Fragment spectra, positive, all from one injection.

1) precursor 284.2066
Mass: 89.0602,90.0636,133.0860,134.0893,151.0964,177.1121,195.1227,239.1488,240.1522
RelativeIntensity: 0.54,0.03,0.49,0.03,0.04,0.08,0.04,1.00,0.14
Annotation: Tentatively 3,6,9,12,15-Pentaoxaheptadecan-1-ol, CCOCCOCCOCCOCCOCCO (C12H26O6, [M+NH4]+). Class: Organooxygen compounds. Elutes at 60 s.
Annotated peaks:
89.0602: C4H9O2+
151.0964: C6H15O4+
239.1488: C10H23O6+ loss of C2H7N
Possible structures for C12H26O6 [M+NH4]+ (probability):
3,6,9,12,15-Pentaoxaheptadecan-1-ol, CCOCCOCCOCCOCCOCCO 0.55
not listed 0.45

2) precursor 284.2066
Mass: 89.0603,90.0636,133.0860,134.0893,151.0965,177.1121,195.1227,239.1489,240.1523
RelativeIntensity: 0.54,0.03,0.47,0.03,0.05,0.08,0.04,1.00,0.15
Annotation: Tentatively 3,6,9,12,15-Pentaoxaheptadecan-1-ol, CCOCCOCCOCCOCCOCCO (C12H26O6, [M+NH4]+). Elutes at 55 s.
Annotated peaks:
89.0603: C4H9O2+
151.0965: C6H15O4+
239.1489: C10H23O6+ loss of C2H7N
Possible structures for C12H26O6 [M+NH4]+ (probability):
3,6,9,12,15-Pentaoxaheptadecan-1-ol, CCOCCOCCOCCOCCOCCO 0.55
not listed 0.45

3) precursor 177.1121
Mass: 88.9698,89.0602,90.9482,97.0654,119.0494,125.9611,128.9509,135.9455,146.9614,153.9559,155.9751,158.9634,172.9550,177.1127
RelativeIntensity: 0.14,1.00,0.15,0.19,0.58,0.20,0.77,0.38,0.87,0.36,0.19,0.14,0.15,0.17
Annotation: Ion formula probably C8H17O4+. Some main peaks are unassigned, so the spectrum may be mixed. Elutes at 60 s.

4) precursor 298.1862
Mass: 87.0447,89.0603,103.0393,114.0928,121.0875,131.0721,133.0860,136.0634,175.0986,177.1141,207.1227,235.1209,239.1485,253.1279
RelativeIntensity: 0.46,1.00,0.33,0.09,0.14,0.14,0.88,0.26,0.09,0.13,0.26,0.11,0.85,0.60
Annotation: Likely formula C12H24O7 ([M+NH4]+, ion C12H28NO7+). This scan alone may not settle the call. Elutes at 62 s.
Annotated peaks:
87.0447: C4H7O2+
89.0603: C4H9O2+
103.0393: C4H7O3+
207.1227: C9H19O5+ loss of C3H9NO2
239.1485: C10H23O6+ loss of C2H5NO
253.1279: C10H21O7+ loss of C2H7N
Possible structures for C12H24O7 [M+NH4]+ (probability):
CCOC(=O)COCCOCCOCCOCCO 0.43
not listed 0.57

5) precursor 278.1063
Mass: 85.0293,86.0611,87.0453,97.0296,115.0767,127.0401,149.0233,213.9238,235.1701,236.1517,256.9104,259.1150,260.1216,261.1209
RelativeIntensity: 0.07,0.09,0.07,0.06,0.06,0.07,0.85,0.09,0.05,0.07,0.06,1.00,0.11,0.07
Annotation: Low-mass fragments fit 127.0401 C6H7O3+, 97.0296 C5H5O2+, 86.0611 C4H8NO+, 85.0293 C4H5O2+. Elutes at 62 s.

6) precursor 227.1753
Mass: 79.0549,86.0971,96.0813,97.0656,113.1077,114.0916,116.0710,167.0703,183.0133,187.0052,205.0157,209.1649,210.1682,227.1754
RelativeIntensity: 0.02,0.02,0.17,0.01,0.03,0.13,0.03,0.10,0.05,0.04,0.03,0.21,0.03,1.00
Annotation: The ion is C12H23N2O2+. This scan alone may not settle the call. Elutes at 50 s.
Annotated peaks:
79.0549: C6H7+
86.0971: C5H12N+
96.0813: C6H10N+
97.0656: C6H9O+
113.1077: C6H13N2+
114.0916: C6H12NO+
116.0710: C5H10NO2+
209.1649: C12H21N2O+ loss of H2O
227.1754: precursor

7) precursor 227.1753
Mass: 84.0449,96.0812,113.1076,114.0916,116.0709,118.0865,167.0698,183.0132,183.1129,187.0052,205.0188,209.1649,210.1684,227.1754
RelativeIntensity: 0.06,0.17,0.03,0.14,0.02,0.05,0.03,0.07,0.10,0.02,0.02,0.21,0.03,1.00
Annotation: The ion is C12H23N2O2+. This scan alone may not settle the call. Elutes at 56 s.
Annotated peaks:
84.0449: C4H6NO+
96.0812: C6H10N+
113.1076: C6H13N2+
114.0916: C6H12NO+
116.0709: C5H10NO2+
118.0865: C5H12NO2+
183.1129: C9H15N2O2+ loss of C3H8
209.1649: C12H21N2O+ loss of H2O
227.1754: precursor

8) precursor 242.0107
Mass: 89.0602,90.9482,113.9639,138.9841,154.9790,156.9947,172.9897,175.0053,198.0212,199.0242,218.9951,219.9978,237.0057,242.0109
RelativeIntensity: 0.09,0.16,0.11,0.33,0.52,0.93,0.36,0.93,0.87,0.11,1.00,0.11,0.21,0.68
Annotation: Likely iron adduct ion: FeC8H12NO4+. Elutes at 55 s.

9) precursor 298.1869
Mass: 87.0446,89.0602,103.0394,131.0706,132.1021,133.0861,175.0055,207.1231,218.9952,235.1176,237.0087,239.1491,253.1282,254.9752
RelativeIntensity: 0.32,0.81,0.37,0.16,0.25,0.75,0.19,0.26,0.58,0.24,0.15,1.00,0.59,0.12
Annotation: Ion formula probably C12H28NO7+. Elutes at 51 s.
Annotated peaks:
87.0446: C4H7O2+
89.0602: C4H9O2+
103.0394: C4H7O3+
131.0706: C6H11O3+
207.1231: C9H19O5+ loss of C3H9NO2
235.1176: C10H19O6+ loss of C2H9NO
239.1491: C10H23O6+ loss of C2H5NO
253.1282: C10H21O7+ loss of C2H7N

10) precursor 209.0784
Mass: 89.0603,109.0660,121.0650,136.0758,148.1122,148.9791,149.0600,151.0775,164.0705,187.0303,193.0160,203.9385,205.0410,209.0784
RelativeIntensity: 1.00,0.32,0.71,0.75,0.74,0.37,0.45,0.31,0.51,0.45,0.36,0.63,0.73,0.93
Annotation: Ion formula probably C9H14NaO4+. This scan alone may not settle the call. Some main peaks are unassigned, so the spectrum may be mixed. Elutes at 64 s.

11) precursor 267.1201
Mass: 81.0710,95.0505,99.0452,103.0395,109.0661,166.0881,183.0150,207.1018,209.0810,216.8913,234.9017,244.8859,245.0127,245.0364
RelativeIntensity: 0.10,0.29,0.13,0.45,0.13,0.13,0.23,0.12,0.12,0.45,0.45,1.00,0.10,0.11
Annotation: Low-mass fragments fit 103.0395 C4H7O3+, 99.0452 C5H7O2+, 81.0710 C6H9+. Elutes at 63 s.

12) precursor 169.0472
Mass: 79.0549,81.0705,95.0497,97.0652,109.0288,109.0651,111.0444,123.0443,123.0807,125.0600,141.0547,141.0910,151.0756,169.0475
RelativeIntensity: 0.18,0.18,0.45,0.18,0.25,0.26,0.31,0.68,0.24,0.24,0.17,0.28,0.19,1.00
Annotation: Ion formula probably C6H10NaO4+. This scan alone may not settle the call. Elutes at 52 s.

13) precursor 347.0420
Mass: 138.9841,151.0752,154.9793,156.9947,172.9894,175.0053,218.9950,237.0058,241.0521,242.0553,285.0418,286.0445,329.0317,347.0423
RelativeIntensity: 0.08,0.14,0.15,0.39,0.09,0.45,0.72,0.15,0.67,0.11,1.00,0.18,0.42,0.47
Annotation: Likely metal adduct ion. Elutes at 57 s.

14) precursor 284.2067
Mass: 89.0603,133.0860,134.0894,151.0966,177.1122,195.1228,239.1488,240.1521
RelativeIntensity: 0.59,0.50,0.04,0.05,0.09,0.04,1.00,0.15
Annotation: Tentatively 3,6,9,12,15-Pentaoxaheptadecan-1-ol, CCOCCOCCOCCOCCOCCO (C12H26O6, [M+NH4]+). Elutes at 65 s.
Annotated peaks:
89.0603: C4H9O2+
151.0966: C6H15O4+
239.1488: C10H23O6+ loss of C2H7N
Possible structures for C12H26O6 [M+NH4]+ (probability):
3,6,9,12,15-Pentaoxaheptadecan-1-ol, CCOCCOCCOCCOCCOCCO 0.55
not listed 0.45

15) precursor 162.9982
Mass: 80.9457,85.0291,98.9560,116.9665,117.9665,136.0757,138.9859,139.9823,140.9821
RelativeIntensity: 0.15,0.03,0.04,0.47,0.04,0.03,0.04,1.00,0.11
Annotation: Likely inorganic or metal-containing ion. Elutes at 50 s.

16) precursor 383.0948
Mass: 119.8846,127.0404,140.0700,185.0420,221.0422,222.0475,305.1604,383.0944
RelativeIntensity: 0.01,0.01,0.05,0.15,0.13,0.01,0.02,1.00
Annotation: [M+Na]+ of C15H20O10; probably COc1cc(C(=O)OC2OC(CO)C(O)C(O)C2O)cc(O)c1OC or a near isomer. Elutes at 63 s.
Annotated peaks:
185.0420: C6H10NaO5+
221.0422: C9H10NaO5+
383.0944: precursor
Possible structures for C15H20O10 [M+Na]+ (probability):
Benzoic acid + 1O, 2MeO, O-Hex, COc1cc(C(=O)OC2OC(CO)C(O)C(O)C2O)cc(OC)c1O 0.11
Glucosyringic acid, COc1cc(C(=O)O)cc(OC)c1OC1OC(CO)C(O)C(O)C1O 0.10
COc1cc(C(=O)OC2OC(CO)C(O)C(O)C2O)cc(O)c1OC 0.06
not listed 0.73

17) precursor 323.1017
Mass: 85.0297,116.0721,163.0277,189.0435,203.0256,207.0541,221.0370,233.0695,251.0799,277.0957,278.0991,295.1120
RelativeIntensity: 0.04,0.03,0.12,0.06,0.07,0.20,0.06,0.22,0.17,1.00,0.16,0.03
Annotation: Likely metal adduct ion. Elutes at 52 s.

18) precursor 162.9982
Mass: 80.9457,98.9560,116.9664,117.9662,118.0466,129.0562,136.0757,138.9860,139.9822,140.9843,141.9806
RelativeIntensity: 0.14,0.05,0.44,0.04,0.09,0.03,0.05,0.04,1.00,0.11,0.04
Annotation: Likely inorganic or metal-containing ion. Elutes at 56 s.

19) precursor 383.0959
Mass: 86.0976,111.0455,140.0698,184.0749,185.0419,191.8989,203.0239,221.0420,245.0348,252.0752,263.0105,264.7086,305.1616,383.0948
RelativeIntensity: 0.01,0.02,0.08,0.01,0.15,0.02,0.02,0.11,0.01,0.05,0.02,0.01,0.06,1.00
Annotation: [M+Na]+ of C15H20O10; probably COc1cc(C(=O)OC2OC(CO)C(O)C(O)C2O)cc(O)c1OC or a near isomer. Elutes at 51 s.
Annotated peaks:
185.0419: C6H10NaO5+
221.0420: C9H10NaO5+
383.0948: precursor
Possible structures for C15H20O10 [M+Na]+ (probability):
Benzoic acid + 1O, 2MeO, O-Hex, COc1cc(C(=O)OC2OC(CO)C(O)C(O)C2O)cc(OC)c1O 0.11
Glucosyringic acid, COc1cc(C(=O)O)cc(OC)c1OC1OC(CO)C(O)C(O)C1O 0.10
COc1cc(C(=O)OC2OC(CO)C(O)C(O)C2O)cc(O)c1OC 0.06
not listed 0.73

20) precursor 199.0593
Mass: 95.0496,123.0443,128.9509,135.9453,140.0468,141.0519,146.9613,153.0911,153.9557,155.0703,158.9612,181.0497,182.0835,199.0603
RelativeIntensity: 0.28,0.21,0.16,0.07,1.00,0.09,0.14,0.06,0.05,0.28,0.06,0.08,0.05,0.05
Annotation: Tentatively Syringic acid, COc1cc(C(=O)O)cc(OC)c1O or a related isomer (C9H10O5, [M+H]+). Elutes at 62 s.
Annotated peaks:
95.0496: C6H7O+
123.0443: C7H7O2+ loss of C2H4O3
140.0468: C7H8O3+•
155.0703: C8H11O3+ loss of CO2
181.0497: C9H9O4+ loss of H2O
199.0603: precursor
Possible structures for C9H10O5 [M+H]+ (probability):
Syringic acid, COc1cc(C(=O)O)cc(OC)c1O 0.33
3-Hydroxy-4,5-dimethoxybenzoic acid, COc1cc(C(=O)O)cc(O)c1OC 0.18
not listed 0.49

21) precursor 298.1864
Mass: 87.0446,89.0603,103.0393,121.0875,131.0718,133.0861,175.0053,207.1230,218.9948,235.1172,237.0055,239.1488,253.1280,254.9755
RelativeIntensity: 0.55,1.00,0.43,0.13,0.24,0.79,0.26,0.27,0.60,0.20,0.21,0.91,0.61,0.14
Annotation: Ion formula probably C12H28NO7+. Elutes at 57 s.
Annotated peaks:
87.0446: C4H7O2+
89.0603: C4H9O2+
103.0393: C4H7O3+
207.1230: C9H19O5+ loss of C3H9NO2
235.1172: C10H19O6+ loss of C2H9NO
239.1488: C10H23O6+ loss of C2H5NO
253.1280: C10H21O7+ loss of C2H7N

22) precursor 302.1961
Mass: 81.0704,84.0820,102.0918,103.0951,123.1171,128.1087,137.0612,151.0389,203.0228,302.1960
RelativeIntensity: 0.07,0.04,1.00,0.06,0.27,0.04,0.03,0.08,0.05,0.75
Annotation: Tentatively CC1(C)CC(OC(=O)CCC(=O)O)CC(C)(C)N1CCO (C15H27NO5, [M+H]+). Elutes at 53 s.
Annotated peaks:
81.0704: C6H9+
84.0820: C5H10N+
102.0918: C5H12NO+
123.1171: C9H15+
151.0389: C8H7O3+
302.1960: precursor
Possible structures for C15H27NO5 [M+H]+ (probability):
CC1(C)CC(OC(=O)CCC(=O)O)CC(C)(C)N1CCO 0.64
CC1(C)CC(O)CC(C)(C)N1CCOC(=O)CCC(=O)O 0.05
CCON1C(C)(C)CC(OC(=O)CCC(=O)O)CC1(C)C 0.04
CC(O)N1C(C)(C)CC(OC(=O)CCC(=O)O)CC1(C)C 0.03
not listed 0.24

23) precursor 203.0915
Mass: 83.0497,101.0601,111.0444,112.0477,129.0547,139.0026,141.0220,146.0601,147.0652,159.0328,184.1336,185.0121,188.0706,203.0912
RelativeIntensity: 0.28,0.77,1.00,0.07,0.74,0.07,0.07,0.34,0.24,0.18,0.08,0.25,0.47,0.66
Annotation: Ion formula probably C9H15O5+. Elutes at 58 s.
Annotated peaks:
83.0497: C5H7O+
101.0601: C5H9O2+
111.0444: C6H7O2+ loss of C3H8O3
129.0547: C6H9O3+ loss of C3H6O2
147.0652: C6H11O4+ loss of C3H4O
203.0912: precursor

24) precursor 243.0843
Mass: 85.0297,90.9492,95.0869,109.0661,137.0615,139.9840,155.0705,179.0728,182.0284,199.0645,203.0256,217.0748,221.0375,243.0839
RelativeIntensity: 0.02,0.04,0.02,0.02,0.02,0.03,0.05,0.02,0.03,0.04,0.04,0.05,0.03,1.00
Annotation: Unassigned. Elutes at 65 s.

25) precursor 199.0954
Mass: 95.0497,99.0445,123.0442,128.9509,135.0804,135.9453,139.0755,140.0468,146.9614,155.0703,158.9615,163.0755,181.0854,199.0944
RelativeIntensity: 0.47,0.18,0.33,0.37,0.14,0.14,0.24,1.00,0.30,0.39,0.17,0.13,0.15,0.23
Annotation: Likely formula C10H14O4 ([M+H]+, ion C10H15O4+). This scan alone may not settle the call. Elutes at 54 s.
Annotated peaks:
95.0497: C6H7O+
99.0445: C5H7O2+
123.0442: C7H7O2+ loss of C3H8O2
135.0804: C9H11O+ loss of CH2O2 + H2O
139.0755: C8H11O2+ loss of C2H4O2
140.0468: C7H8O3+•
155.0703: C8H11O3+ loss of C2H4O
163.0755: C10H11O2+ loss of 2 H2O
181.0854: C10H13O3+ loss of H2O

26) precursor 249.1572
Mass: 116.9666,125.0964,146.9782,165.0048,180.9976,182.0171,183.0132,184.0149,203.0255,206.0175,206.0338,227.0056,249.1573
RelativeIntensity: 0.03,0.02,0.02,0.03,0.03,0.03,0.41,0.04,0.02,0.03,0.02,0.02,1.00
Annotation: Ion formula probably C12H22N2NaO2+. Another ion of the same compound would help confirm this. Elutes at 56 s.

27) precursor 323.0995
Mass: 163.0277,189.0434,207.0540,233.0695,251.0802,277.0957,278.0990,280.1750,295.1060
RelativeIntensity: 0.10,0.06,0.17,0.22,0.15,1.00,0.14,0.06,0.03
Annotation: Likely metal adduct ion. Elutes at 63 s.

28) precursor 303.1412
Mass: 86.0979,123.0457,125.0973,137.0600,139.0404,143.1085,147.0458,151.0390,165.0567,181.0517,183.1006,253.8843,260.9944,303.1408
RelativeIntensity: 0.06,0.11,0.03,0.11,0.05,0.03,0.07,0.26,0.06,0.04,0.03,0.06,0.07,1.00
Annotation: Low-mass fragments fit 125.0973 C8H13O+. Elutes at 59 s.

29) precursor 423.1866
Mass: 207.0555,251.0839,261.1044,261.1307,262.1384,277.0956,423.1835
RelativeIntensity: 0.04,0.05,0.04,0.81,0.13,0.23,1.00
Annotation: Likely formula C16H32O11 ([M+Na]+, ion C16H32NaO11+). This scan alone may not settle the call. Elutes at 54 s.
Annotated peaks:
261.1307: C10H22NaO6+
423.1835: precursor

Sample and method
Sample origin: Homo sapiens
Acquired on: Q Exactive
Preparation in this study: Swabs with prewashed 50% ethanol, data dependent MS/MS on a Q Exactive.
Run details: material: skin or object surface swab; extract: 50% ethanol swab
Title: MS Group 4 Person 4.1 through 4.4
